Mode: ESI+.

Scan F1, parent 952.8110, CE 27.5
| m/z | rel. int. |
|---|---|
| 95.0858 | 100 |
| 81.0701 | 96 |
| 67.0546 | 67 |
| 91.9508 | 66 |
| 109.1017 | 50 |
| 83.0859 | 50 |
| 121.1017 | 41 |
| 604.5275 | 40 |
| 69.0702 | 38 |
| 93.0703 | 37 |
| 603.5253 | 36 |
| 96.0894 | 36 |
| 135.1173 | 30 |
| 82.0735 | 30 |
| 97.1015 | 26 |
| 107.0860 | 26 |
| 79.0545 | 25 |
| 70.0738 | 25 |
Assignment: By mass alone: 135.1173 C10H15+, 121.1017 C9H13+, 109.1017 C8H13+, 107.0860 C8H11+, 97.1015 C7H13+, 95.0858 C7H11+, 93.0703 C7H9+, 83.0859 C6H11+, 81.0701 C6H9+, 79.0545 C6H7+, 69.0702 C5H9+, 67.0546 C5H7+. Eluted at 1223 s.

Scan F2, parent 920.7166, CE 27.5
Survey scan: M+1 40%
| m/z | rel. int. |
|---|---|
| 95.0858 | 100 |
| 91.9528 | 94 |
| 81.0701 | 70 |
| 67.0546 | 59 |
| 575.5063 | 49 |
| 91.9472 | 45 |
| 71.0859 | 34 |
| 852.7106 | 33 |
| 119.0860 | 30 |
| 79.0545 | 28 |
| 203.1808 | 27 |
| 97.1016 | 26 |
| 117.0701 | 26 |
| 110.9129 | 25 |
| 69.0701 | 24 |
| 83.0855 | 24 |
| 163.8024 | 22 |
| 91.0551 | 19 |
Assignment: By mass alone: 119.0860 C9H11+, 117.0701 C9H9+, 97.1016 C7H13+, 95.0858 C7H11+, 91.0551 C7H7+, 83.0855 C6H11+, 81.0701 C6H9+, 79.0545 C6H7+, 71.0859 C5H11+, 69.0701 C5H9+, 67.0546 C5H7+. Often a marker: 91.0551 (benzyl or tropylium); isomers are possible. Eluted at 1223 s.

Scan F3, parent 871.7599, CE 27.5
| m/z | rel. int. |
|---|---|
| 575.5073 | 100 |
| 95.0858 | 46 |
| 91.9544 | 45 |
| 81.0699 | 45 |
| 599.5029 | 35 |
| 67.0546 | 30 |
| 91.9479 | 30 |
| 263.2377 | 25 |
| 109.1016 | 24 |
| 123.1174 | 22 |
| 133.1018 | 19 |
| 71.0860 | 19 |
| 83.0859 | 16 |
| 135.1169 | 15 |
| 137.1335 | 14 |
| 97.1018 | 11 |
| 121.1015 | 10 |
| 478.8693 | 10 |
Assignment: Best ion formula, uncertain: C55H100NO6+. Eluted at 1223 s.

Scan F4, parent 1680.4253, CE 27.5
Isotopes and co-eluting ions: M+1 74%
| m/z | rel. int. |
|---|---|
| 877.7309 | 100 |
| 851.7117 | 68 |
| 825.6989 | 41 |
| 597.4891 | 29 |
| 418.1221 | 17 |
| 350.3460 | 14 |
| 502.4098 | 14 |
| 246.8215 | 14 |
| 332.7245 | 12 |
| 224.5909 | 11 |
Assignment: Best ion formula, uncertain: C106H192NaO12+. This ion alone may not settle the call. Some main peaks are unassigned, so the spectrum may be mixed. Eluted at 1223 s.

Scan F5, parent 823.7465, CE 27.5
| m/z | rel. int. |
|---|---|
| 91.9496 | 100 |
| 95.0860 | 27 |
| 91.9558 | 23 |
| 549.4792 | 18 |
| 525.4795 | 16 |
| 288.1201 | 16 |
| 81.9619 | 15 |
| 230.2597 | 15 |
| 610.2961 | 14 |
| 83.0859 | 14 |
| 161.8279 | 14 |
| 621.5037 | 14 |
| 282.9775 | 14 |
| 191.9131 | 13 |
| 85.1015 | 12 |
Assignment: By mass alone: 95.0860 C7H11+, 85.1015 C6H13+, 83.0859 C6H11+. Eluted at 1223 s.

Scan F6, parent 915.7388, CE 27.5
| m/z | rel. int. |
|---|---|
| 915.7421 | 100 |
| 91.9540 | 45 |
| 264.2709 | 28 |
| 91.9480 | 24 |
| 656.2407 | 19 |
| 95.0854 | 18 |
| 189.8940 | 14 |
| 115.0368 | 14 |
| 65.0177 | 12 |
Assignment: Ion formula C58H100NaO6+; adduct and structure open. This ion alone may not settle the call. Some main peaks are unassigned, so the spectrum may be mixed. The spectrum may be mixed. Eluted at 1224 s.

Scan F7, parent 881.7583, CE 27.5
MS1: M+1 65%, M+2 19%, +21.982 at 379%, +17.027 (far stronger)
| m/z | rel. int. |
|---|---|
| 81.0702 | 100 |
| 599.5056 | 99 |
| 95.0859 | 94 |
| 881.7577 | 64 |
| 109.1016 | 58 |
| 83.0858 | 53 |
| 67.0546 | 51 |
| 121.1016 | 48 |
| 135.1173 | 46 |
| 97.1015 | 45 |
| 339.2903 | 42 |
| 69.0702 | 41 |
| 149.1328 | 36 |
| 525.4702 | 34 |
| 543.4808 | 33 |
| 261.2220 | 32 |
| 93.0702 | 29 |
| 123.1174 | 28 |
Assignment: Best ion formula, uncertain: C57H101O6+. Eluted at 1225 s.
Peak assignments: m/z 881.7577 precursor; m/z 599.5056 C39H67O4+; m/z 543.4808 C36H63O3+; m/z 525.4702 C36H61O2+; m/z 339.2903 C21H39O3+; m/z 261.2220 C18H29O+; m/z 149.1328 C11H17+; m/z 135.1173 C10H15+; m/z 123.1174 C9H15+; m/z 121.1016 C9H13+; m/z 109.1016 C8H13+; m/z 97.1015 C7H13+; m/z 95.0859 C7H11+; m/z 93.0702 C7H9+; m/z 83.0858 C6H11+; m/z 81.0702 C6H9+; m/z 69.0702 C5H9+; m/z 67.0546 C5H7+

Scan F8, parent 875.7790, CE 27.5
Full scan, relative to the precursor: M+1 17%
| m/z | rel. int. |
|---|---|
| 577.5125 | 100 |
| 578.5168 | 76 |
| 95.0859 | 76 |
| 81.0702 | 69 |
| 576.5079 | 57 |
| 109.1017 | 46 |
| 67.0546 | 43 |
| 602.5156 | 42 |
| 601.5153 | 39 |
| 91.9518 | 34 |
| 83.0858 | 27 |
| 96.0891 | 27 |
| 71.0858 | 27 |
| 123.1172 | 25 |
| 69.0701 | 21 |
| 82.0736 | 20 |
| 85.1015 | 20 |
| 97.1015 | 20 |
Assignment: Best ion formula, uncertain: C54H103N2O6+. This ion alone may not settle the call. Eluted at 1225 s.
Peak assignments: m/z 602.5156 C38H68NO4+; m/z 601.5153 C34H69N2O6+; m/z 578.5168 C36H68NO4+; m/z 577.5125 C32H69N2O6+; m/z 123.1172 C9H15+; m/z 109.1017 C8H13+; m/z 97.1015 C7H13+; m/z 95.0859 C7H11+; m/z 85.1015 C6H13+; m/z 83.0858 C6H11+; m/z 81.0702 C6H9+; m/z 71.0858 C5H11+; m/z 69.0701 C5H9+; m/z 67.0546 C5H7+

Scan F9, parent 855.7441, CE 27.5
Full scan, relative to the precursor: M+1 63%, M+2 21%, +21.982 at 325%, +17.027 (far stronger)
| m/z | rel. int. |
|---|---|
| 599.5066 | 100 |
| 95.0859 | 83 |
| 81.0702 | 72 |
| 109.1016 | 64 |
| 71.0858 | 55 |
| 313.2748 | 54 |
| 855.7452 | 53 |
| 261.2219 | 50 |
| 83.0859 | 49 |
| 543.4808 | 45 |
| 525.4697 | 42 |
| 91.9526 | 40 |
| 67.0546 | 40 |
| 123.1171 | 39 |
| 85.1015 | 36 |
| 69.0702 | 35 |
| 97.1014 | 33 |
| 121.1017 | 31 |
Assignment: Best ion formula, uncertain: C55H99O6+. Eluted at 1225 s.
Peak assignments: m/z 855.7452 precursor; m/z 599.5066 C39H67O4+; m/z 543.4808 C36H63O3+; m/z 525.4697 C36H61O2+; m/z 313.2748 C19H37O3+; m/z 261.2219 C18H29O+; m/z 123.1171 C9H15+; m/z 121.1017 C9H13+; m/z 109.1016 C8H13+; m/z 97.1014 C7H13+; m/z 95.0859 C7H11+; m/z 85.1015 C6H13+; m/z 83.0859 C6H11+; m/z 81.0702 C6H9+; m/z 71.0858 C5H11+; m/z 69.0702 C5H9+; m/z 67.0546 C5H7+

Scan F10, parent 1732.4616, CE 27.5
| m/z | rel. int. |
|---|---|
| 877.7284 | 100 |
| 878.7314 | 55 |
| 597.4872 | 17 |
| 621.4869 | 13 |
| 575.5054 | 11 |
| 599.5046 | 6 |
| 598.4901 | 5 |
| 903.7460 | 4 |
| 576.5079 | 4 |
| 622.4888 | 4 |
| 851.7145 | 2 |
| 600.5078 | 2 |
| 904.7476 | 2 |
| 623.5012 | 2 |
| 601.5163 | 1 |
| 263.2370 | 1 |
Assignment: Ion formula C110H196NaO12+; adduct and structure open. This ion alone may not settle the call. Some main peaks are unassigned, so the spectrum may be mixed. Eluted at 1225 s.

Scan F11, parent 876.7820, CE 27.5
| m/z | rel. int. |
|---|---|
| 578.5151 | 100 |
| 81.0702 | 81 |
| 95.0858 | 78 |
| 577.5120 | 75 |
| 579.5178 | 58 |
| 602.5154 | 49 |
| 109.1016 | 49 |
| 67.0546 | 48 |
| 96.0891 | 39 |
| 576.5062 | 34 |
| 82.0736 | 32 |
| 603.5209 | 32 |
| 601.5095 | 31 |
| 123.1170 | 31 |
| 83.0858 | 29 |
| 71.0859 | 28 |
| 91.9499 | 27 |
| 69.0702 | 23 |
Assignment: By mass alone: 123.1170 C9H15+, 109.1016 C8H13+, 95.0858 C7H11+, 83.0858 C6H11+, 81.0702 C6H9+, 71.0859 C5H11+, 69.0702 C5H9+, 67.0546 C5H7+. Eluted at 1226 s.

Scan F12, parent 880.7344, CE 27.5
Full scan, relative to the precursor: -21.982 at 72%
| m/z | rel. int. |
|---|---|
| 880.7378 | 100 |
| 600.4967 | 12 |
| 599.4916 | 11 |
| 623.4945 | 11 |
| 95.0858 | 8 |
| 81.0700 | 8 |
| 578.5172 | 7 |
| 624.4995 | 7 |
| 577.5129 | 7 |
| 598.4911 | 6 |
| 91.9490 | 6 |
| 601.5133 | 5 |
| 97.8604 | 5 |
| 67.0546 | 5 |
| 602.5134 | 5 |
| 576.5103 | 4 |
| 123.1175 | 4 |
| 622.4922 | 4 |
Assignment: Best ion formula, uncertain: C56H98NO6+. This scan alone may not settle the call. Eluted at 1226 s.
Peak assignments: m/z 880.7378 precursor; m/z 624.4995 C40H66NO4+; m/z 602.5134 C38H68NO4+; m/z 600.4967 C38H66NO4+; m/z 578.5172 C36H68NO4+; m/z 123.1175 C9H15+; m/z 95.0858 C7H11+; m/z 81.0700 C6H9+; m/z 67.0546 C5H7+

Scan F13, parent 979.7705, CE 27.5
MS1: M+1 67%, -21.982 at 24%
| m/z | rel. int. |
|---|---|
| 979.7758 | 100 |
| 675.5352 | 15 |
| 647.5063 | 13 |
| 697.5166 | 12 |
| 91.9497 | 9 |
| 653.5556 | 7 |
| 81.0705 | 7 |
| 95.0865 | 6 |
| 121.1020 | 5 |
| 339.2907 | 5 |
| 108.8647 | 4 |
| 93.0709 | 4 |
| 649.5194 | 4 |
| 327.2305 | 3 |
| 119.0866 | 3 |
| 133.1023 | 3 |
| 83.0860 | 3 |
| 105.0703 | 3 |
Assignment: Best ion formula, uncertain: C63H104NaO6+. Eluted at 1226 s.
Peak assignments: m/z 979.7758 precursor; m/z 653.5556 C43H73O4+; m/z 133.1023 C10H13+; m/z 121.1020 C9H13+; m/z 119.0866 C9H11+; m/z 105.0703 C8H9+; m/z 95.0865 C7H11+; m/z 93.0709 C7H9+; m/z 83.0860 C6H11+; m/z 81.0705 C6H9+

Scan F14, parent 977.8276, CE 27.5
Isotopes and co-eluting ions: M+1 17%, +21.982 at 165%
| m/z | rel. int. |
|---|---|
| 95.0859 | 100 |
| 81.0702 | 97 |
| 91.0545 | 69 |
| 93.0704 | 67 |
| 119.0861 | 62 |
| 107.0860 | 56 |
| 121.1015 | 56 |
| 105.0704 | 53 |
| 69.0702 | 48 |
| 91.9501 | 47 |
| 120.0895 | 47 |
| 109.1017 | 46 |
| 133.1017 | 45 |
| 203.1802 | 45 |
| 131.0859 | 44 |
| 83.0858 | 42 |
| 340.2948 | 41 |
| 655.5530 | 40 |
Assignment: Best ion formula, uncertain: C62H109N2O6+. This ion alone may not settle the call. Eluted at 1226 s.
Peak assignments: m/z 203.1802 C15H23+; m/z 133.1017 C10H13+; m/z 131.0859 C10H11+; m/z 121.1015 C9H13+; m/z 119.0861 C9H11+; m/z 109.1017 C8H13+; m/z 107.0860 C8H11+; m/z 105.0704 C8H9+; m/z 95.0859 C7H11+; m/z 93.0704 C7H9+; m/z 91.0545 C7H7+; m/z 83.0858 C6H11+; m/z 81.0702 C6H9+; m/z 69.0702 C5H9+

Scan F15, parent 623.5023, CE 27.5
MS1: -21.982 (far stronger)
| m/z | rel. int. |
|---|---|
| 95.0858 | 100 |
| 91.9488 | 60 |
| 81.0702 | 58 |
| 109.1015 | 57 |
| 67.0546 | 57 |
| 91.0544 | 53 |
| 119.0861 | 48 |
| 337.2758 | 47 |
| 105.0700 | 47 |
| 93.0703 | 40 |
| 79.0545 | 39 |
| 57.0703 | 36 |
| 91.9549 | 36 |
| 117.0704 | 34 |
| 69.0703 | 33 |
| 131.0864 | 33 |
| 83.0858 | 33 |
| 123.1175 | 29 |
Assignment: Best ion formula, uncertain: C41H67O4+. Eluted at 1226 s.
Peak assignments: m/z 337.2758 C21H37O3+; m/z 131.0864 C10H11+; m/z 123.1175 C9H15+; m/z 119.0861 C9H11+; m/z 117.0704 C9H9+; m/z 109.1015 C8H13+; m/z 105.0700 C8H9+; m/z 95.0858 C7H11+; m/z 93.0703 C7H9+; m/z 91.0544 C7H7+; m/z 83.0858 C6H11+; m/z 81.0702 C6H9+; m/z 79.0545 C6H7+; m/z 69.0703 C5H9+; m/z 67.0546 C5H7+; m/z 57.0703 C4H9+

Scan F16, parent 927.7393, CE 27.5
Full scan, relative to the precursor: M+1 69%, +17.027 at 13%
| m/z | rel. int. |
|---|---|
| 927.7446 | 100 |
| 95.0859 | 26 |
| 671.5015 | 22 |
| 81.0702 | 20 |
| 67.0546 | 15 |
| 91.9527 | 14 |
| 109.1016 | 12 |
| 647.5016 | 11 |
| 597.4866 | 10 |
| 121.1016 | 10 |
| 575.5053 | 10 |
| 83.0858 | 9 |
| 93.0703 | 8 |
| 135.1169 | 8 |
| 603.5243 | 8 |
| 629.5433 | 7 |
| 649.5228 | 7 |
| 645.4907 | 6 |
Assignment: Ion C59H100NaO6+, likely [M+Na]+ of C59H100O6; structure open. Eluted at 1228 s.
Peak assignments: m/z 927.7446 precursor; m/z 671.5015 C43H68NaO4+; m/z 135.1169 C10H15+; m/z 121.1016 C9H13+; m/z 109.1016 C8H13+; m/z 95.0859 C7H11+; m/z 93.0703 C7H9+; m/z 83.0858 C6H11+; m/z 81.0702 C6H9+; m/z 67.0546 C5H7+

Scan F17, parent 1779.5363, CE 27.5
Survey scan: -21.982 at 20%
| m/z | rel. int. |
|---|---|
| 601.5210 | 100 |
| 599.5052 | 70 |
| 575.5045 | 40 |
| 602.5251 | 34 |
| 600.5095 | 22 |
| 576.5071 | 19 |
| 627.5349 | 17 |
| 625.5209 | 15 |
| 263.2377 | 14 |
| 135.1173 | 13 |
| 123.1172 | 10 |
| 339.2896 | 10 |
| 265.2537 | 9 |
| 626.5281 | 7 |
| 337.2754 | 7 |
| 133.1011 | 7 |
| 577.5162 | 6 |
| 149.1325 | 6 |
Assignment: Ion formula C114H204NO12+; adduct and structure open. This ion alone may not settle the call. Some main peaks are unassigned, so the spectrum may be mixed. Eluted at 1228 s.

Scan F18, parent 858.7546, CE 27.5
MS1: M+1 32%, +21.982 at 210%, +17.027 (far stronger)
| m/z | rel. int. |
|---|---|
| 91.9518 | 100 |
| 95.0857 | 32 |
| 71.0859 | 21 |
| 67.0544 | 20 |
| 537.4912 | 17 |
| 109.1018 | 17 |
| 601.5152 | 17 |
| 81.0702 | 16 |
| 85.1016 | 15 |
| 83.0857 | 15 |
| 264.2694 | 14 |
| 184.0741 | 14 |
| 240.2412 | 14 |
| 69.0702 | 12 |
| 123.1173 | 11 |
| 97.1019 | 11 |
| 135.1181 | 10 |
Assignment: Ion formula C54H100NO6+; adduct and structure open. This scan alone may not settle the call. Eluted at 1228 s.
Peak assignments: m/z 537.4912 C34H65O4+; m/z 264.2694 C18H34N+; m/z 135.1181 C10H15+; m/z 123.1173 C9H15+; m/z 109.1018 C8H13+; m/z 97.1019 C7H13+; m/z 95.0857 C7H11+; m/z 85.1016 C6H13+; m/z 83.0857 C6H11+; m/z 81.0702 C6H9+; m/z 71.0859 C5H11+; m/z 69.0702 C5H9+; m/z 67.0544 C5H7+

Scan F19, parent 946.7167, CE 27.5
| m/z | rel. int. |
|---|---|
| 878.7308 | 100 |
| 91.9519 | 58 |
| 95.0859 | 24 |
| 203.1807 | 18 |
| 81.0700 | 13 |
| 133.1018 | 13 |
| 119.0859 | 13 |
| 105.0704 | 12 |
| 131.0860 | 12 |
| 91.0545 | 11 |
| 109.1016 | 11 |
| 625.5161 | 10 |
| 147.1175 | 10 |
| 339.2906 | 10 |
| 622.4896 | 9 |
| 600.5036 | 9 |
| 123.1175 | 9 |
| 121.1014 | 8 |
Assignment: Best ion formula, uncertain: C52H100NO13+. This scan alone may not settle the call. The spectrum may be mixed. Eluted at 1229 s.
Peak assignments: m/z 622.4896 C33H68NO9+; m/z 339.2906 C21H39O3+; m/z 203.1807 C15H23+; m/z 147.1175 C11H15+; m/z 133.1018 C10H13+; m/z 131.0860 C10H11+; m/z 123.1175 C9H15+; m/z 121.1014 C9H13+; m/z 119.0859 C9H11+; m/z 109.1016 C8H13+; m/z 105.0704 C8H9+; m/z 95.0859 C7H11+; m/z 91.0545 C7H7+; m/z 81.0700 C6H9+

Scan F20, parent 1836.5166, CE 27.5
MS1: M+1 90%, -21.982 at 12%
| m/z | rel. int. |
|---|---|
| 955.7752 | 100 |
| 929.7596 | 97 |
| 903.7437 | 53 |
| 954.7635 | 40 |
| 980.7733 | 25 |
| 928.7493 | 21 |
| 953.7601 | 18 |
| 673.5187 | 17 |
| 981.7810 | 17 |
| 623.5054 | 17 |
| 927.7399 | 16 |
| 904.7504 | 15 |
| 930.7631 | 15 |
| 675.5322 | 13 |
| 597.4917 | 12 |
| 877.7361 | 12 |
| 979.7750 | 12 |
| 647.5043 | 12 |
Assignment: Ion formula C118H204NaO12+; adduct and structure open. This ion alone may not settle the call. Some main peaks are unassigned, so the spectrum may be mixed. Eluted at 1231 s.

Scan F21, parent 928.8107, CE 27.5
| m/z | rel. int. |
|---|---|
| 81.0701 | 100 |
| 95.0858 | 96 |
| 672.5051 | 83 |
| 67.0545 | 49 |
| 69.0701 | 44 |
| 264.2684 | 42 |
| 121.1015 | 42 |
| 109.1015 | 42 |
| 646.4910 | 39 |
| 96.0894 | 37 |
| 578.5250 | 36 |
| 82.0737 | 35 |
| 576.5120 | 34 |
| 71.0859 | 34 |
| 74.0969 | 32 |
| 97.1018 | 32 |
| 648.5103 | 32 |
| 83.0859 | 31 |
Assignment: By mass alone: 121.1015 C9H13+, 109.1015 C8H13+, 97.1018 C7H13+, 95.0858 C7H11+, 83.0859 C6H11+, 81.0701 C6H9+, 74.0969 C4H12N+, 71.0859 C5H11+, 69.0701 C5H9+, 67.0545 C5H7+. The spectrum may be mixed. Eluted at 1231 s.

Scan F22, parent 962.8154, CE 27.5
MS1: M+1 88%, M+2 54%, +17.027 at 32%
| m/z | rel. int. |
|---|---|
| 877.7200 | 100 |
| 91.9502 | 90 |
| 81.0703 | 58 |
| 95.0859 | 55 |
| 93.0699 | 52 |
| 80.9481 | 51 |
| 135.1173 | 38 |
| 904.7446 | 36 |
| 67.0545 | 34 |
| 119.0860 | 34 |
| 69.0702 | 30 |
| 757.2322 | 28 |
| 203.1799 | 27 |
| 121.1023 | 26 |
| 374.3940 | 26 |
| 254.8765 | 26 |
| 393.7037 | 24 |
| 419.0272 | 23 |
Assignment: Best ion formula, uncertain: C62H108NO6+. Eluted at 1232 s.
Peak assignments: m/z 904.7446 C58H98NO6+; m/z 203.1799 C15H23+; m/z 135.1173 C10H15+; m/z 121.1023 C9H13+; m/z 119.0860 C9H11+; m/z 95.0859 C7H11+; m/z 93.0699 C7H9+; m/z 81.0703 C6H9+; m/z 69.0702 C5H9+; m/z 67.0545 C5H7+

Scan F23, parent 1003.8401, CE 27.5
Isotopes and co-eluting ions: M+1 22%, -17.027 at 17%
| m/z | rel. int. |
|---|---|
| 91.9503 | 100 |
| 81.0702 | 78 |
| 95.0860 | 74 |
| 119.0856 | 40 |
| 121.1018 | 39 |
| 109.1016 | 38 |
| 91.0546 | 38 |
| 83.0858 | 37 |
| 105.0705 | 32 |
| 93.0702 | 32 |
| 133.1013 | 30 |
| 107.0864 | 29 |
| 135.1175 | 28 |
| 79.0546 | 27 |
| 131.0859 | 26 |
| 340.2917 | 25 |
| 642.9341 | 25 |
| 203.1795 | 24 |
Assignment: Best ion formula, uncertain: C64H111N2O6+. This ion alone may not settle the call. Eluted at 1232 s.
Peak assignments: m/z 203.1795 C15H23+; m/z 135.1175 C10H15+; m/z 133.1013 C10H13+; m/z 131.0859 C10H11+; m/z 121.1018 C9H13+; m/z 119.0856 C9H11+; m/z 109.1016 C8H13+; m/z 107.0864 C8H11+; m/z 105.0705 C8H9+; m/z 95.0860 C7H11+; m/z 93.0702 C7H9+; m/z 91.0546 C7H7+; m/z 83.0858 C6H11+; m/z 81.0702 C6H9+; m/z 79.0546 C6H7+

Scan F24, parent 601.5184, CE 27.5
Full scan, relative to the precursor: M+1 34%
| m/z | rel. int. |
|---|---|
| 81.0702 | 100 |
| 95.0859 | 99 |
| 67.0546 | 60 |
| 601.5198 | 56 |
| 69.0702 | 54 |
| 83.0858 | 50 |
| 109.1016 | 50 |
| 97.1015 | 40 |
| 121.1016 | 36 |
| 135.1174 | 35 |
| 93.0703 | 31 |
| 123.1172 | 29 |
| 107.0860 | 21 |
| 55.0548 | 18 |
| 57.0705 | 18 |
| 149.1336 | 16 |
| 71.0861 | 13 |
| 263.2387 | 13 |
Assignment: Ion C39H69O4+, likely [M+H-H2O]+ of C39H70O5; structure open. Eluted at 1234 s.
Peak assignments: m/z 601.5198 precursor; m/z 263.2387 C18H31O+; m/z 149.1336 C11H17+; m/z 135.1174 C10H15+; m/z 123.1172 C9H15+; m/z 121.1016 C9H13+; m/z 109.1016 C8H13+; m/z 107.0860 C8H11+; m/z 97.1015 C7H13+; m/z 95.0859 C7H11+; m/z 93.0703 C7H9+; m/z 83.0858 C6H11+; m/z 81.0702 C6H9+; m/z 71.0861 C5H11+; m/z 69.0702 C5H9+; m/z 67.0546 C5H7+; m/z 57.0705 C4H9+; m/z 55.0548 C4H7+

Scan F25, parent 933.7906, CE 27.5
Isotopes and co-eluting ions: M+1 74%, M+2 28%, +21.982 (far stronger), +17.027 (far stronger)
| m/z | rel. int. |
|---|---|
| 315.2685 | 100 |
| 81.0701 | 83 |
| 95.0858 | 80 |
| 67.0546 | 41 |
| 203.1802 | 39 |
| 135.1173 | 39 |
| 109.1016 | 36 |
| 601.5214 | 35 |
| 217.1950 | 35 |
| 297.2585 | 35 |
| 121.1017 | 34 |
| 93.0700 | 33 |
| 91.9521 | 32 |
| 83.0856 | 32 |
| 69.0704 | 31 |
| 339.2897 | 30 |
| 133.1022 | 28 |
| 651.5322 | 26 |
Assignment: Best ion formula, uncertain: C61H105O6+. Eluted at 1234 s.
Peak assignments: m/z 651.5322 C43H71O4+; m/z 601.5214 C39H69O4+; m/z 339.2897 C21H39O3+; m/z 315.2685 C22H35O+; m/z 297.2585 C22H33+; m/z 217.1950 C16H25+; m/z 203.1802 C15H23+; m/z 135.1173 C10H15+; m/z 133.1022 C10H13+; m/z 121.1017 C9H13+; m/z 109.1016 C8H13+; m/z 95.0858 C7H11+; m/z 93.0700 C7H9+; m/z 83.0856 C6H11+; m/z 81.0701 C6H9+; m/z 69.0704 C5H9+; m/z 67.0546 C5H7+

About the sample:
Source: Mus musculus
Mass spectrometer: Thermo Q Exactive Orbitrap
Sample: medium: high-fat diet; material: blood plasma; treatment: dimethyl fumarate; sample source: Plasma
Study: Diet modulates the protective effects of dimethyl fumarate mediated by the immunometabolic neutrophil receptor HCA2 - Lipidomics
